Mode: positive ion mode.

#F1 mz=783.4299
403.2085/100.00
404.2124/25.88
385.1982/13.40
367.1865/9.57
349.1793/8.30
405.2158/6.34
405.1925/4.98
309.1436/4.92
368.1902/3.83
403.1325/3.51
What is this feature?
Ion C42H64NaO12+, likely [2M+Na]+ of C21H32O6; structure open. Another ion of the same compound would help confirm this. tR 4.9 min.
Fragment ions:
  405.1925 C15H33O12+
  309.1436 C18H22NaO3+

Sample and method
Source given for the study: food metagenome
Instrument: maXis
Food category: beverage_alcoholic
Method: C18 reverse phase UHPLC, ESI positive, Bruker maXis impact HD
Extract: ethanol-water (9:1)
Setting: liquid
Material: beverage
Study: GFOP - Food - Beverage - Data set 1
Repository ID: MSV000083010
